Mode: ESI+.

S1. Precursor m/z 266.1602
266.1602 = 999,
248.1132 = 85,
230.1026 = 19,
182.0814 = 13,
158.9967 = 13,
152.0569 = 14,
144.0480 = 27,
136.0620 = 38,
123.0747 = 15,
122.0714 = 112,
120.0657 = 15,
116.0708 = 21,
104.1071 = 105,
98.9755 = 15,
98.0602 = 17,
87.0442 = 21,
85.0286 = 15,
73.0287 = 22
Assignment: Ion formula probably C11H24NO6+. This ion alone may not settle the call. Eluted at 0.2 min.

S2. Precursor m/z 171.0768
171.0767 = 591 precursor,
153.0741 = 162,
152.0709 = 999,
146.9615 = 76,
134.0602 = 229,
128.9509 = 230,
125.0712 = 567 C6H9N2O+ (CH2O2 lost),
116.0708 = 67 C5H10NO2+ (C2HNO lost),
114.0552 = 830 C5H8NO2+ (C2H3NO lost),
105.9350 = 79,
100.1123 = 67,
100.0758 = 167 C5H10NO+ (C2HNO2 lost),
96.0809 = 64 C6H10N+ (CHNO3 lost),
96.0684 = 71,
84.9599 = 80,
70.0655 = 112 C4H8N+,
68.0499 = 95 C4H6N+,
58.0657 = 320 C3H8N+
Assignment: Ion formula probably C7H11N2O3+. Confidence 0.69. Eluted at 0.3 min.

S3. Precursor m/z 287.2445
287.2447 = 92 precursor,
271.1768 = 295,
229.1551 = 149,
228.1711 = 79 C11H22N3O2+ (C3H9N lost),
175.1192 = 728 C6H15N4O2+,
171.1494 = 347 C9H19N2O+,
158.0927 = 82 C6H12N3O2+,
157.1086 = 92 C6H13N4O+,
151.0618 = 269,
138.0916 = 90 C8H12NO+,
121.0650 = 362 C8H9O+,
116.0708 = 128 C5H10NO2+,
112.0871 = 155 C5H10N3+,
100.0759 = 404 C5H10NO+,
86.0967 = 113 C5H12N+,
72.0811 = 65 C4H10N+,
70.0655 = 999 C4H8N+,
60.0561 = 292
Assignment: Tentatively N1,N12-Diacetylspermine, CC(=O)NCCCNCCCCNCCCNC(C)=O (C14H30N4O2, [M+H]+). A better scan would help confirm this. Confidence 0.65. Eluted at 0.3 min.
Structure candidates for C14H30N4O2 [M+H]+, most likely first: N1,N12-Diacetylspermine, CC(=O)NCCCNCCCCNCCCNC(C)=O, p=0.65; other, p=0.35

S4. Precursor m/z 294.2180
294.2176 = 220 precursor,
277.1920 = 172 C16H25N2O2+ (NH3 lost),
277.1549 = 76,
276.1447 = 221,
258.1344 = 70,
230.1393 = 193,
223.1445 = 67 C12H19N2O2+ (C4H9N lost),
207.1213 = 72,
206.1178 = 699 C12H16NO2+ (C4H12N2 lost),
147.1128 = 77 C6H15N2O2+,
144.1021 = 83 C7H14NO2+,
130.0867 = 75 C6H12NO2+,
129.1024 = 346 C6H13N2O+,
120.0810 = 116 C8H10N+,
107.0492 = 72 C7H7O+,
88.0395 = 219 C3H6NO2+,
84.0810 = 999 C5H10N+,
72.0812 = 368 C4H10N+
Assignment: Composition C16H28N3O2+; not identified further. A better scan would help confirm this. Confidence 0.94. Eluted at 0.4 min.

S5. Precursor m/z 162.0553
162.0552 = 999 precursor,
147.0476 = 17,
144.0446 = 71 C9H6NO+ (H2O lost),
134.0603 = 86 C8H8NO+ (CO lost),
128.9510 = 19,
116.9720 = 14,
116.0708 = 60,
116.0497 = 42 C8H6N+ (CH2O2 lost),
115.1313 = 43,
114.9564 = 16,
105.0337 = 427 C7H5O+ (C2H3NO lost),
102.9704 = 17,
100.0759 = 44,
87.0442 = 33,
85.0285 = 16,
84.9599 = 96,
60.0812 = 14,
56.0500 = 14
Assignment: Composition C9H8NO2+; not identified further. A better scan would help confirm this. Confidence 0.98. Eluted at 0.4 min.
Structure candidates for C9H9NO3 [M+H-H2O]+, most likely first: Hippuric acid, O=C(O)CNC(=O)c1ccccc1, p=0.30; other, p=0.70

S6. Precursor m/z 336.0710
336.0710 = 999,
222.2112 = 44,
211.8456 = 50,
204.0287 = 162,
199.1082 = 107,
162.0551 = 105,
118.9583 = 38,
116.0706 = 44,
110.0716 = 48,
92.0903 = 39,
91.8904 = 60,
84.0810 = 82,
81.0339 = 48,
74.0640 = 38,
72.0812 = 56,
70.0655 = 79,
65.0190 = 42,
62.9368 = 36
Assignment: Precursor loses C5H8O4 to 204.0287. Fragments with one fitting formula: 116.0706 C5H10NO2+, 110.0716 C5H8N3+, 84.0810 C5H10N+, 81.0339 C5H5O+, 72.0812 C4H10N+, 70.0655 C4H8N+. Formula: undetermined. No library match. Eluted at 0.4 min.

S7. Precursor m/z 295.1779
295.1784 = 999 precursor,
278.1498 = 187 C14H20N3O3+ (NH3 lost),
265.2157 = 73,
261.1237 = 122,
236.1284 = 440 C13H18NO3+ (CH5N3 lost),
235.1440 = 92 C13H19N2O2+ (CH4N2O lost),
165.0549 = 183 C9H9O3+,
149.9506 = 72,
115.0869 = 154 C5H11N2O+,
114.1028 = 211 C5H12N3+,
113.0713 = 101 C5H9N2O+,
109.1014 = 71 C8H13+,
100.0758 = 95 C5H10NO+,
90.9768 = 259,
84.0812 = 72 C5H10N+,
72.0811 = 149 C4H10N+,
70.0656 = 121 C4H8N+,
70.0392 = 70
Assignment: Likely formula C14H22N4O3 ([M+H]+, ion C14H23N4O3+). A better scan would help confirm this. Confidence 0.75. Eluted at 0.6 min.
Structure candidates for C14H22N4O3 [M+H]+, most likely first: N=C(N)NCCCCNC(=O)CCc1cc(O)cc(O)c1 (in silico), p=0.13; other, p=0.87

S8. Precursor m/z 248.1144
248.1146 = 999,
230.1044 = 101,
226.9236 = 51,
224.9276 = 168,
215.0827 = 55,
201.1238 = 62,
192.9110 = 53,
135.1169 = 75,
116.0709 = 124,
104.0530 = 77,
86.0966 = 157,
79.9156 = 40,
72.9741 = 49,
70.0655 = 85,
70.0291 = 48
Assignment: Precursor loses H2O to 230.1044, C5H8O4 to 116.0709. Fragments with one fitting formula: 116.0709 C5H10NO2+, 86.0966 C5H12N+, 70.0655 C4H8N+, 70.0291 C3H4NO+. Formula: undetermined. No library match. Eluted at 0.7 min.

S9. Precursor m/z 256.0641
239.1490 = 132,
232.9289 = 58,
210.0588 = 198 C10H12NO2S+ (CH2O2 lost),
163.0755 = 63 C10H11O2+ (CH3NO2S lost),
161.1443 = 52,
149.0600 = 625 C9H9O2+,
140.0686 = 363,
139.9792 = 59,
136.0477 = 62,
135.0443 = 999 C8H7O2+,
133.0863 = 135,
112.0511 = 150,
107.0496 = 154 C7H7O+,
106.0654 = 67 C7H8N+,
105.0337 = 264 C7H5O+,
89.0600 = 229 C4H9O2+,
84.9600 = 66,
73.0288 = 59 C3H5O2+
Assignment: Ion formula probably C11H14NO4S+. This ion alone may not settle the call. Confidence 0.77. Eluted at 0.9 min.

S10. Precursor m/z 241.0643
225.1239 = 73,
197.1287 = 80,
181.0498 = 30,
161.1079 = 73 C10H13N2+ (SO3 lost),
149.0598 = 38,
145.0842 = 121,
144.0811 = 999 C10H10N+ (H3NO3S lost),
129.0663 = 33,
105.0336 = 55 C7H5O+,
101.0600 = 162 C5H9O2+,
86.0966 = 88
Assignment: Likely formula C10H12N2O3S ([M+H]+, ion C10H13N2O3S+). This ion alone may not settle the call. Confidence 0.80. Eluted at 1.0 min.

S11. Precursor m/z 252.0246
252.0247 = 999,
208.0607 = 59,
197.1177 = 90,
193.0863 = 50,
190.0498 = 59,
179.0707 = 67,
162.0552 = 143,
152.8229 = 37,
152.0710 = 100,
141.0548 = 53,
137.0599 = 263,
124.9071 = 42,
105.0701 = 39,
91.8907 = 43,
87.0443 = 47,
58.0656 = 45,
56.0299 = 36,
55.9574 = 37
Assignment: Formula: undetermined. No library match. Eluted at 1.9 min.

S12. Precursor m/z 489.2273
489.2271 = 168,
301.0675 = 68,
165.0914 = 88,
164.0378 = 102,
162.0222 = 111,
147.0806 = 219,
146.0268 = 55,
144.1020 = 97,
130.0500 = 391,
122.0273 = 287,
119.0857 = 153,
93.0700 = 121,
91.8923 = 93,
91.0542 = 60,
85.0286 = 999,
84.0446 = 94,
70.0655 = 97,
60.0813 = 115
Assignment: Fragments with one fitting formula: 165.0914 C10H13O2+, 144.1020 C7H14NO2+, 130.0500 C5H8NO3+, 119.0857 C9H11+, 93.0700 C7H9+, 91.0542 C7H7+, 85.0286 C4H5O2+, 84.0446 C4H6NO+, 70.0655 C4H8N+, 60.0813 C3H10N+. Ranked ion formulas (unconfirmed): C22H37N2O8S+ 0.24. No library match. Eluted at 2.3 min.

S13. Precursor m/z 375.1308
375.1308 = 495 precursor,
357.1195 = 318 C17H17N4O5+ (H2O lost),
339.1082 = 61,
292.9650 = 43,
285.0989 = 95 C14H13N4O3+ (C3H6O3 lost),
244.0916 = 107,
243.0881 = 999 C12H11N4O2+,
172.0874 = 66 C10H10N3+,
163.0756 = 72 C10H11O2+,
120.0809 = 50 C8H10N+,
115.0391 = 85 C5H7O3+,
97.0286 = 191 C5H5O2+,
87.0443 = 46 C4H7O2+,
86.0967 = 45 C5H12N+,
85.0286 = 92 C4H5O2+,
73.0289 = 161 C3H5O2+,
69.0339 = 68 C4H5O+,
57.0341 = 61 C3H5O+
Assignment: Likely formula C17H18N4O6 ([M+H]+, ion C17H19N4O6+). Class: Pteridines and derivatives. Confidence 0.96. Eluted at 2.4 min.
Structure candidates for C17H18N4O6 [M+H]+, most likely first: Vitamin B2 aldehyde, Cc1cc2nc3c(=O)[nH]c(=O)nc-3n(CC(O)C(O)C(O)C=O)c2cc1C, p=0.30; Cc1cc2nc3c(=O)[nH]c(=O)nc-3n(CC3OC(O)C(O)C3O)c2cc1C, p=0.14; other, p=0.56

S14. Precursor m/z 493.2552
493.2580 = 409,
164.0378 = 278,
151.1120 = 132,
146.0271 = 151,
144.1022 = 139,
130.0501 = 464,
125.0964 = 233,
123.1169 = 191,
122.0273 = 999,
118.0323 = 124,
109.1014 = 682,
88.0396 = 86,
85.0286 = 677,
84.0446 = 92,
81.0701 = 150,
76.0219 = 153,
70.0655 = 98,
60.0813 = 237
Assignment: Fragments with one fitting formula: 151.1120 C10H15O+, 144.1022 C7H14NO2+, 130.0501 C5H8NO3+, 125.0964 C8H13O+, 123.1169 C9H15+, 109.1014 C8H13+, 88.0396 C3H6NO2+, 85.0286 C4H5O2+, 84.0446 C4H6NO+, 81.0701 C6H9+, 70.0655 C4H8N+, 60.0813 C3H10N+. Formula: undetermined. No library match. Eluted at 2.5 min.

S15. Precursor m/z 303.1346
303.1343 = 188 precursor,
286.1260 = 97,
285.1240 = 181 C16H17N2O3+ (H2O lost),
258.1328 = 90,
257.1289 = 999 C15H17N2O2+ (CH2O2 lost),
257.0109 = 87,
243.1136 = 401 C14H15N2O2+ (C2H4O2 lost),
229.1334 = 186 C14H17N2O+ (C2H2O3 lost),
212.1067 = 101 C14H14NO+ (C2H5NO3 lost),
164.0705 = 81 C9H10NO2+,
146.1179 = 278,
130.1057 = 82,
129.1023 = 316 C6H13N2O+,
111.1170 = 197 C8H15+,
105.0338 = 89 C7H5O+,
90.9768 = 454,
86.0966 = 282 C5H12N+,
69.0703 = 103 C5H9+
Assignment: Likely formula C16H18N2O4 ([M+H]+, ion C16H19N2O4+). Confidence 0.80. Eluted at 2.6 min.

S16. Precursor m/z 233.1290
233.1287 = 59 precursor,
217.1075 = 450,
215.1185 = 117 C13H15N2O+ (H2O lost),
174.0916 = 294 C11H12NO+ (C2H5NO lost),
173.0813 = 221,
169.1234 = 54,
157.0848 = 120,
156.0811 = 999 C11H10N+ (C2H7NO2 lost),
155.0705 = 155,
132.0810 = 48 C9H10N+,
131.0685 = 71,
130.0654 = 922 C9H8N+,
129.0702 = 66 C10H9+,
118.0650 = 45 C8H8N+,
111.0443 = 119 C6H7O2+,
101.0598 = 46 C5H9O2+,
97.0649 = 59 C6H9O+,
73.0288 = 115 C3H5O2+
Assignment: Ion formula probably C13H17N2O2+. Confidence 0.62. Eluted at 2.6 min.
Structure candidates for C13H16N2O2 [M+H]+, most likely first: N-acetyl-l-tryptophanol, CC(=O)NC(CO)Cc1c[nH]c2ccccc12, p=0.18; other, p=0.82

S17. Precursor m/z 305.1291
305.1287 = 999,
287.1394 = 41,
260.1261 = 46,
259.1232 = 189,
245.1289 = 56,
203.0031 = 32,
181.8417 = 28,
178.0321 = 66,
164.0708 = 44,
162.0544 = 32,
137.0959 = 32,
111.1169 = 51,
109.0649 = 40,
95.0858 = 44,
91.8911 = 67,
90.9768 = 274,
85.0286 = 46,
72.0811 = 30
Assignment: Precursor loses CH2O2 to 259.1232. Fragments with one fitting formula: 137.0959 C9H13O+, 111.1169 C8H15+, 109.0649 C7H9O+, 95.0858 C7H11+, 85.0286 C4H5O2+, 72.0811 C4H10N+. Formula: undetermined. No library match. Eluted at 2.6 min.

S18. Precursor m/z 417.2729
417.2725 = 999 precursor,
259.1652 = 72 C12H23N2O4+,
251.1472 = 112,
238.1650 = 58,
221.1536 = 63 C14H21O2+,
221.1370 = 72,
171.1168 = 64 C13H15+,
169.1228 = 60 C10H17O2+,
130.0503 = 61 C5H8NO3+,
113.0963 = 72 C7H13O+,
91.8916 = 93,
90.9769 = 59,
85.1014 = 94 C6H13+,
85.0286 = 106 C4H5O2+,
81.0339 = 83 C5H5O+,
72.0812 = 202 C4H10N+,
71.0859 = 138 C5H11+,
57.0705 = 62 C4H9+
Assignment: Likely formula C22H38N2O4 ([M+Na]+, ion C22H38N2NaO4+). This ion alone may not settle the call. Confidence 0.77. Eluted at 2.9 min.

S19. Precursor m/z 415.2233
415.2238 = 187 precursor,
372.1900 = 964,
315.1685 = 999,
268.1737 = 169,
267.1711 = 344 C14H23N2O3+,
250.1441 = 268 C14H20NO3+,
237.1601 = 383 C13H21N2O2+,
220.1334 = 527 C13H18NO2+,
149.0599 = 180 C9H9O2+,
137.0601 = 267 C8H9O2+,
133.1014 = 146 C10H13+,
131.1073 = 169 C7H15O2+,
130.0501 = 241 C5H8NO3+,
107.0493 = 180 C7H7O+,
91.9128 = 145,
86.0966 = 179 C5H12N+,
85.0287 = 273 C4H5O2+,
72.0811 = 518 C4H10N+
Assignment: Likely formula C23H30N2O5 ([M+H]+, ion C23H31N2O5+). Class: Phenols. A better scan would help confirm this. Confidence 0.90. Eluted at 2.9 min.
Structure candidates for C23H30N2O5 [M+H]+, most likely first: O=C(CCc1ccc(O)cc1)NCCCCCNC(=O)CCc1ccc(O)c(O)c1 (in silico), p=0.18; other, p=0.82

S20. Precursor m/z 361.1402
343.1652 = 42,
301.1196 = 34,
291.1963 = 82,
273.1859 = 31,
273.1238 = 62 C15H17N2O3+ (C3H4O3 lost),
211.1330 = 31,
164.0791 = 130,
163.0756 = 999 C10H11O2+,
137.0964 = 83 C9H13O+,
121.1014 = 32,
107.0857 = 35,
105.0337 = 365 C7H5O+,
91.0543 = 31,
90.9768 = 92,
81.0700 = 44 C6H9+
Assignment: Likely formula C18H20N2O6 ([M+H]+, ion C18H21N2O6+). A better scan would help confirm this. Confidence 0.75. Eluted at 3.0 min.

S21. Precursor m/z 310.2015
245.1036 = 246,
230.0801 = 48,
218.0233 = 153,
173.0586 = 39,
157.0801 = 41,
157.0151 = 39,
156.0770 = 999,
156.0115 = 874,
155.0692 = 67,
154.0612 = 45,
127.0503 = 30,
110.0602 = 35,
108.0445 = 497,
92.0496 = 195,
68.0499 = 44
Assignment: Composition C17H28NO4+; not identified further. A better scan would help confirm this. Eluted at 3.2 min.

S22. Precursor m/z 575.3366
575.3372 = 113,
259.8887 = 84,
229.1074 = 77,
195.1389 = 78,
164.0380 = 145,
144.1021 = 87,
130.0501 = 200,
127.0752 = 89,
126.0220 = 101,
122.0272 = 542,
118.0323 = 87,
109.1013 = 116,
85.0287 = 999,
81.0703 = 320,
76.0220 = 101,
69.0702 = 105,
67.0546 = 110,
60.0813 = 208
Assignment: Fragments with one fitting formula: 144.1021 C7H14NO2+, 130.0501 C5H8NO3+, 127.0752 C7H11O2+, 109.1013 C8H13+, 85.0287 C4H5O2+, 81.0703 C6H9+, 69.0702 C5H9+, 67.0546 C5H7+, 60.0813 C3H10N+. Ranked ion formulas (unconfirmed): C28H51N2O8S+ 0.10. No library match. Eluted at 3.5 min.

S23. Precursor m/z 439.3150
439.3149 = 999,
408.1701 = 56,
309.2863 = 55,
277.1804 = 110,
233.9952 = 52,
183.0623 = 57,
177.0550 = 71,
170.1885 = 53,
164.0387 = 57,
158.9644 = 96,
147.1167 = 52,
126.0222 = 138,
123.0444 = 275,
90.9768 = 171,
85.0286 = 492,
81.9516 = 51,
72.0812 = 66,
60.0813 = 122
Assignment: Fragments with one fitting formula: 147.1167 C11H15+, 123.0444 C7H7O2+, 85.0286 C4H5O2+, 72.0812 C4H10N+, 60.0813 C3H10N+. Formula: undetermined. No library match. Eluted at 3.6 min.

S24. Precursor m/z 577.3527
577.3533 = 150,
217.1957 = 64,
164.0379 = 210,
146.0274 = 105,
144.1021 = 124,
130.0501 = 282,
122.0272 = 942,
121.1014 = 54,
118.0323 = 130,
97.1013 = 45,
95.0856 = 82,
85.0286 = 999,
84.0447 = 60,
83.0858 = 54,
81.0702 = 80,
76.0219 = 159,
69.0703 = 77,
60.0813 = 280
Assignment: Fragments with one fitting formula: 144.1021 C7H14NO2+, 130.0501 C5H8NO3+, 121.1014 C9H13+, 95.0856 C7H11+, 85.0286 C4H5O2+, 84.0447 C4H6NO+, 83.0858 C6H11+, 81.0702 C6H9+, 69.0703 C5H9+, 60.0813 C3H10N+. Formula: undetermined. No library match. Eluted at 3.6 min.

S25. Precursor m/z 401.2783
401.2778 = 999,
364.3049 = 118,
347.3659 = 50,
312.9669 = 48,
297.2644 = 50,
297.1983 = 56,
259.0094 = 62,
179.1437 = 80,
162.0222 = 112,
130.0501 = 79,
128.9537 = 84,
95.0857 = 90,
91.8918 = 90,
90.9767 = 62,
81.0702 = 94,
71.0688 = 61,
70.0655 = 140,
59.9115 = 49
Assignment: Composition C22H38N2NaO3+; not identified further. This ion alone may not settle the call. Eluted at 3.7 min.

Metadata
Species: Mus musculus
Instrument: Q Exactive
Run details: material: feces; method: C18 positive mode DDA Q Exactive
Dataset: Maternal Infant Mouse Antibiotics
